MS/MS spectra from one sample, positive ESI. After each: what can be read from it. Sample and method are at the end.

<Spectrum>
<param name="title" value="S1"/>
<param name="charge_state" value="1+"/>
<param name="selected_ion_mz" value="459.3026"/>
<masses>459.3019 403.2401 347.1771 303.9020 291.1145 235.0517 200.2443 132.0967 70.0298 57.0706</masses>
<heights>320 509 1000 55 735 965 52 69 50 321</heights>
<ann>"precursor" "C24H36O3P+ (C4H8 lost)" "C20H28O3P+ (C8H16 lost)" "" "C16H20O3P+ (C12H24 lost)" "C12H12O3P+" "" "" "" "C4H9+"</ann>
</Spectrum>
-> C28H44O3P+; most likely C28H43O3P as [M+H]+. No structure assigned. Likely class: Benzene and substituted derivatives. Eluted at 6.9 min.
Chance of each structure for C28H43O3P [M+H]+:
  bis(2,4-ditert-butylphenyl) hydrogen phosphite, CC(C)(C)c1ccc(OP(O)Oc2ccc(C(C)(C)C)cc2C(C)(C)C)c(C(C)(C)C)c1, p=0.49
  bis(3,5-ditert-butylphenyl) hydrogen phosphite, CC(C)(C)c1cc(OP(O)Oc2cc(C(C)(C)C)cc(C(C)(C)C)c2)cc(C(C)(C)C)c1, p=0.03
  bis(3,4-ditert-butylphenyl) hydrogen phosphite, CC(C)(C)c1ccc(OP(O)Oc2ccc(C(C)(C)C)c(C(C)(C)C)c2)cc1C(C)(C)C, p=0.03
  not listed, p=0.45

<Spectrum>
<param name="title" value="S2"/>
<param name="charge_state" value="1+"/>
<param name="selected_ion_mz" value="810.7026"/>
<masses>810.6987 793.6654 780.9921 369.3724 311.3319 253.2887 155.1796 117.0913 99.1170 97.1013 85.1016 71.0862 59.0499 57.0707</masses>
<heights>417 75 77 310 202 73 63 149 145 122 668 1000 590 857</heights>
<ann>"precursor" "" "" "C24H49O2+" "" "C18H37+" "C11H23+" "C6H13O2+" "C7H15+" "C7H13+" "C6H13+" "C5H11+" "C3H7O+" "C4H9+"</ann>
</Spectrum>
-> C45H96NO10+; most likely C45H92O10 as [M+NH4]+. No structure assigned. Eluted at 7.0 min.
Chance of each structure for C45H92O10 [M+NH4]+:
  CCCCCCCCCCCCCCCCCCOCC(C)OCC(C)OCC(C)OCC(C)OCC(C)OCC(C)OCC(C)OCC(C)OCC(C)O (in silico), p=0.13
  CCCCCCCCCCCCCCCCCCOC(C)COC(C)COC(C)COC(C)COC(C)COC(C)COC(C)COC(C)COC(C)CO, p=0.07
  not listed, p=0.80

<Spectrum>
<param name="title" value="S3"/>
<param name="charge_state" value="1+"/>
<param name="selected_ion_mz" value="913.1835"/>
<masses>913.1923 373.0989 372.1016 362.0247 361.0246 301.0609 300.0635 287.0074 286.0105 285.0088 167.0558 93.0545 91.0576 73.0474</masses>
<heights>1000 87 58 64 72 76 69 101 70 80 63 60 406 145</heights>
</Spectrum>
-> Low-mass fragments fit 167.0558 C6H7N4O2+, 93.0545 C3H9O3+. No confident formula. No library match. Eluted at 7.1 min.

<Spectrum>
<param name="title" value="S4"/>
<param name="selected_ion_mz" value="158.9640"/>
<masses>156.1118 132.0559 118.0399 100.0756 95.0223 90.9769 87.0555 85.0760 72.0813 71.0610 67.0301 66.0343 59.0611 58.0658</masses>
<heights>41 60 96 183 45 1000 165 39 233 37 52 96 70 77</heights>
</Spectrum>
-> No confident formula. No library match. Eluted at 7.2 min.

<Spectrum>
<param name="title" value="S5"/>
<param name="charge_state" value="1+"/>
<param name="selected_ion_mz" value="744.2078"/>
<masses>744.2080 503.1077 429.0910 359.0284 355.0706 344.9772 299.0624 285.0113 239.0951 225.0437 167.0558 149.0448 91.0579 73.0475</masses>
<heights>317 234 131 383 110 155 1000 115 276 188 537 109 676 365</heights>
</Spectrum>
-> Reads as siloxane background ion. Eluted at 7.3 min.

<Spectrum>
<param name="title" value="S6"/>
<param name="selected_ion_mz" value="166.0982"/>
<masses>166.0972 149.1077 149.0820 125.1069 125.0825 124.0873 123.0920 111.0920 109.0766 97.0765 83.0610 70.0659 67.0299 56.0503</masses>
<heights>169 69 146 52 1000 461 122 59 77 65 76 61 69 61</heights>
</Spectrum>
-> Mass differences fit C2H2O to 124.0873, HNCO to 123.0920. Low-mass fragments fit 123.0920 C7H11N2+, 111.0920 C6H11N2+. No confident formula. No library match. Eluted at 7.3 min.

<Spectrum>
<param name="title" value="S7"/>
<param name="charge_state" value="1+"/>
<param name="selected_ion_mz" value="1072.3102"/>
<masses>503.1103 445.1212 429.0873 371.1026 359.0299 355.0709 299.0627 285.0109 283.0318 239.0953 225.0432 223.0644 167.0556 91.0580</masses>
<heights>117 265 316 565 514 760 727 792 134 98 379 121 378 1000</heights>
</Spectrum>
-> Reads as siloxane background ion. Eluted at 7.4 min.

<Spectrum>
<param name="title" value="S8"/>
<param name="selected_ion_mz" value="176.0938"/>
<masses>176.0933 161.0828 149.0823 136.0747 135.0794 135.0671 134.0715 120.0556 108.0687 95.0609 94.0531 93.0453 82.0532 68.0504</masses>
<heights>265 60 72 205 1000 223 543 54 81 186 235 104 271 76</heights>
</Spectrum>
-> Low-mass fragments fit 149.0823 C7H9N4+, 120.0556 C6H6N3+. No confident formula. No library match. Eluted at 7.5 min.

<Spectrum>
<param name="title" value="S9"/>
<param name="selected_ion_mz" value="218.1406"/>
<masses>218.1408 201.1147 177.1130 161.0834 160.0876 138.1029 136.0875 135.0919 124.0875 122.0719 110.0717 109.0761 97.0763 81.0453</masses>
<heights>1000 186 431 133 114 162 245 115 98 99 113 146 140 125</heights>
<ann>"precursor" "" "" "" "" "C7H12N3+ (C4H4N2 lost)" "C7H10N3+ (C4H6N2 lost)" "C8H11N2+ (C3H5N3 lost)" "C6H10N3+ (C5H6N2 lost)" "C6H8N3+ (C5H8N2 lost)" "C5H8N3+ (C6H8N2 lost)" "C6H9N2+ (C5H7N3 lost)" "C5H9N2+ (C6H7N3 lost)" "C4H5N2+ (C7H11N3 lost)"</ann>
</Spectrum>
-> Ion formula probably C11H16N5+. Eluted at 7.5 min.

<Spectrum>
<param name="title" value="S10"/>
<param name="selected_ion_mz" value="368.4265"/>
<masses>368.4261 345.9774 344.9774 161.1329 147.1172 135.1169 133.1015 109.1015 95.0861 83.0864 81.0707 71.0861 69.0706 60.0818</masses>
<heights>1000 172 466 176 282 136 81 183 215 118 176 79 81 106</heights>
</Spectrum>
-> Low-mass fragments fit 135.1169 C10H15+, 133.1015 C10H13+, 109.1015 C8H13+. No confident formula. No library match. Eluted at 7.7 min.

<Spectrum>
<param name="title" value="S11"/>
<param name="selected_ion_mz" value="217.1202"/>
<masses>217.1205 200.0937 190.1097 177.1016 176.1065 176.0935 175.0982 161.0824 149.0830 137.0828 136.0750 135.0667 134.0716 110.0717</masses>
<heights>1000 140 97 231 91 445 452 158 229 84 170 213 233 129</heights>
<ann>"precursor" "" "" "" "" "C8H10N5+ (C2H3N lost)" "C9H11N4+ (CH2N2 lost)" "C8H9N4+ (C2H4N2 lost)" "" "C6H9N4+ (C4H4N2 lost)" "C6H8N4+•" "C6H7N4+ (C4H6N2 lost)" "C7H8N3+ (C3H5N3 lost)" "C5H8N3+ (C5H5N3 lost)"</ann>
</Spectrum>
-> The ion is C10H13N6+. This scan alone may not settle the call. Eluted at 7.7 min.

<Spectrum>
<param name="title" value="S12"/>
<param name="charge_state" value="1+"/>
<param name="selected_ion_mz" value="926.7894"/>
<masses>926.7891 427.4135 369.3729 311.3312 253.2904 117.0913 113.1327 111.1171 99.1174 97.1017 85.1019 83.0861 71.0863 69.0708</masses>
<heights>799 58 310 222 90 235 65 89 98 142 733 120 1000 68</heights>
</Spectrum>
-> Low-mass fragments fit 117.0913 C6H13O2+, 113.1327 C8H17+, 111.1171 C8H15+. No confident formula. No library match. Eluted at 7.7 min.

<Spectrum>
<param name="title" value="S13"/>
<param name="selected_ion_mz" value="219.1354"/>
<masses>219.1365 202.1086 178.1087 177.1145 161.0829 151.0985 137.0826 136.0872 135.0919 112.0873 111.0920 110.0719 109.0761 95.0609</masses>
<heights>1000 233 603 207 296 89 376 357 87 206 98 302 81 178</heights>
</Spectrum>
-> The ion at 110.0719 would be the monomer if this is a proton-bound dimer. Mass differences fit NH3 to 202.1086. Low-mass fragments fit 111.0920 C6H11N2+. No confident formula. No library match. Eluted at 7.7 min.

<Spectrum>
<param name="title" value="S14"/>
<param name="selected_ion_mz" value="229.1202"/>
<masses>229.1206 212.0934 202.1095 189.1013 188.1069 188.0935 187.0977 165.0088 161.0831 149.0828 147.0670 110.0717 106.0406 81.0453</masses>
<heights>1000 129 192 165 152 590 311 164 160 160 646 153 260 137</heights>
<ann>"precursor" "C11H10N5+ (NH3 lost)" "" "C9H11N5+•" "" "C9H10N5+ (C2H3N lost)" "C10H11N4+ (CH2N2 lost)" "" "" "C7H9N4+ (C4H4N2 lost)" "C7H7N4+ (C4H6N2 lost)" "C5H8N3+ (C6H5N3 lost)" "C5H4N3+ (C6H9N3 lost)" "C4H5N2+ (C7H8N4 lost)"</ann>
</Spectrum>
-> Ion formula probably C11H13N6+. Eluted at 7.7 min.

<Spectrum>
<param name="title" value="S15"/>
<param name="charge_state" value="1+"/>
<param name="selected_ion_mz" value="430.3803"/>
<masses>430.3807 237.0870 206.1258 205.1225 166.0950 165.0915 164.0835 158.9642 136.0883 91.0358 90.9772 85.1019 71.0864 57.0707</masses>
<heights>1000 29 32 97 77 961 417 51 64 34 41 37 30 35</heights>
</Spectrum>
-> Candidate ion formulas, none certain: C26H53ClNO+ (score 0.12, explains 53%). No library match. Eluted at 7.7 min.

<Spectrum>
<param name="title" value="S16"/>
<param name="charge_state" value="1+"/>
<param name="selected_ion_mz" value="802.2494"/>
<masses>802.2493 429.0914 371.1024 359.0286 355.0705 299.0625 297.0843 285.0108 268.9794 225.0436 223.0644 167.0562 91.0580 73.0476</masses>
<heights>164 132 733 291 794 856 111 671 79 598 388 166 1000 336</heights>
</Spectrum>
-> Reads as siloxane background ion. Eluted at 7.8 min.

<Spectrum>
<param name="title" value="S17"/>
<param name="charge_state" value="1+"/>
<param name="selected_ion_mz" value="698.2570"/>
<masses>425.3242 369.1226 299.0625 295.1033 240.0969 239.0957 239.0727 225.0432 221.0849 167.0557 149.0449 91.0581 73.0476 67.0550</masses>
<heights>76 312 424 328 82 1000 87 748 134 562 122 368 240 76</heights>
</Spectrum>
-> Reads as siloxane background ion. Eluted at 7.8 min.

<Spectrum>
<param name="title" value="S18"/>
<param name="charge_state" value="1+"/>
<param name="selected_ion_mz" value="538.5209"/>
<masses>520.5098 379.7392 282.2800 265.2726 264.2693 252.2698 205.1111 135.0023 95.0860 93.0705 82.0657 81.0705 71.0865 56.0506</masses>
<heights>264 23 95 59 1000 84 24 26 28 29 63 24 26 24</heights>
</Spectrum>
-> Probably Cer 34:1;O2, C34H67NO3, as [M+H]+. Eluted at 8.0 min.

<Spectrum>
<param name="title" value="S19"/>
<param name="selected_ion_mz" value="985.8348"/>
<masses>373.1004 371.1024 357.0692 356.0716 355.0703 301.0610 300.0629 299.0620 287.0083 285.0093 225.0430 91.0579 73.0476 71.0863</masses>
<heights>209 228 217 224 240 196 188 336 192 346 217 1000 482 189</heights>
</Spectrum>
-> No confident formula. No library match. Eluted at 8.0 min.

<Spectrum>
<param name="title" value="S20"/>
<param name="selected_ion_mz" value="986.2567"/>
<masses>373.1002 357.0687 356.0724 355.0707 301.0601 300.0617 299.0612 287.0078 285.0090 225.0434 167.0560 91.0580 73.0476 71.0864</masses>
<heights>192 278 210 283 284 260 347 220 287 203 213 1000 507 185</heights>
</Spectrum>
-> Low-mass fragments fit 167.0560 C6H7N4O2+. No confident formula. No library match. Eluted at 8.0 min.

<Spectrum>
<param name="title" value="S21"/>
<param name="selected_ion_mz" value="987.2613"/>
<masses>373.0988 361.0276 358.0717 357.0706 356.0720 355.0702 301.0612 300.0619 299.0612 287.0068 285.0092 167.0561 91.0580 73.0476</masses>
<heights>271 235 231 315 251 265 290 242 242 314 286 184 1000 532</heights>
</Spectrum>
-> Low-mass fragments fit 167.0561 C6H7N4O2+. No confident formula. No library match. Eluted at 8.0 min.

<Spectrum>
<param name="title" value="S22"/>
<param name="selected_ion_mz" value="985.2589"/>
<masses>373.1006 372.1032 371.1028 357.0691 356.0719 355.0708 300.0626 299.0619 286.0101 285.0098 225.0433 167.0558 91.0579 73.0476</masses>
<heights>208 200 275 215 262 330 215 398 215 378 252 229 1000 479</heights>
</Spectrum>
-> Low-mass fragments fit 167.0558 C6H7N4O2+. No confident formula. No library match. Eluted at 8.0 min.

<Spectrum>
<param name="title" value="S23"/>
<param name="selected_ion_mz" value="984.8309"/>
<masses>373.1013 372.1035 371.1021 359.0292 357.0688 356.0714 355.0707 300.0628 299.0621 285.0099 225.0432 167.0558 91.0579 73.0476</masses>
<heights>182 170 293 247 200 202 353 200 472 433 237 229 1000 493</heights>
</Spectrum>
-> Low-mass fragments fit 167.0558 C6H7N4O2+. No confident formula. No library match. Eluted at 8.1 min.

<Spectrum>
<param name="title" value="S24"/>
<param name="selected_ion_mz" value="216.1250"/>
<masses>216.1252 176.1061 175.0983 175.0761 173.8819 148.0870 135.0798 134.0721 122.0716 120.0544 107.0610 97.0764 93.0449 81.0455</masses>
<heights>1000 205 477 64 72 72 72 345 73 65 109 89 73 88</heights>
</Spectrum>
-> Low-mass fragments fit 148.0870 C8H10N3+, 97.0764 C5H9N2+, 93.0449 C5H5N2+. No confident formula. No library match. Eluted at 8.1 min.

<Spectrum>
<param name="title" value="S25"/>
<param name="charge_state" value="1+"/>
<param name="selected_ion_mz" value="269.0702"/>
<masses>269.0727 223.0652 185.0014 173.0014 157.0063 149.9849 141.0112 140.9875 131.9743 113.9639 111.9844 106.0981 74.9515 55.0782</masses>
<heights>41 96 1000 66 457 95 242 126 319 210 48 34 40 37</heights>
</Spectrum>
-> Likely iron adduct ion: FeC9H17N4O2+. Eluted at 8.2 min.

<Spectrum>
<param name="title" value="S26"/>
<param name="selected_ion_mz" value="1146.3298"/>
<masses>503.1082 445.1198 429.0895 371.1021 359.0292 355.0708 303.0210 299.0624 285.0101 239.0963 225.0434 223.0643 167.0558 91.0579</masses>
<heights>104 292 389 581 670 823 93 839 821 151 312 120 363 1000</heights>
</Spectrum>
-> Reads as siloxane background ion. Eluted at 8.3 min.

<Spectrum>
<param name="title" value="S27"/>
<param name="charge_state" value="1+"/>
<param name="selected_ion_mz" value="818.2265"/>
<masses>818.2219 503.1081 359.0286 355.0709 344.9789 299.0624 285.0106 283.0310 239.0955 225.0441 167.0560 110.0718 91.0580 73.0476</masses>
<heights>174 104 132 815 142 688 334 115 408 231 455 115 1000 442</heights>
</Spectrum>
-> Reads as siloxane background ion. Eluted at 8.3 min.

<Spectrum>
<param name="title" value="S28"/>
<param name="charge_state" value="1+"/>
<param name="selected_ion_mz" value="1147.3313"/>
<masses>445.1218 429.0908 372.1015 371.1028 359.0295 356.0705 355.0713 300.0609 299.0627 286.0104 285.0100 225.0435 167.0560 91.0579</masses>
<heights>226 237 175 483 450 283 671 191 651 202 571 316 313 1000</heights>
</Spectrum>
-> Reads as siloxane background ion. Eluted at 8.3 min.

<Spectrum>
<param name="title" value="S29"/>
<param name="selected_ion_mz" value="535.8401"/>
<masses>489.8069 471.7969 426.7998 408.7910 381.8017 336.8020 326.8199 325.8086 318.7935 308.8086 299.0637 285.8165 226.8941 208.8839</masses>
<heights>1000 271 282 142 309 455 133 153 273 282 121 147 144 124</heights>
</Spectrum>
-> Reads as inorganic or metal-containing ion. Eluted at 8.4 min.

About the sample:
Study design: Extracts of sunitinib-resistant clear cell renal cell carcinoma cells (Caki-1-SR) were treated with single drugs or an optimized four-drug combination, and compared with untreated control cells. Lipid and drug metabolites were profiled by LC-HRMS/MS in positive mode to understand the mechanism of the combination.
Sample: method: positive mode LC-MS, Q Exactive; run type: medium control; material: cancer cell extract
Dataset: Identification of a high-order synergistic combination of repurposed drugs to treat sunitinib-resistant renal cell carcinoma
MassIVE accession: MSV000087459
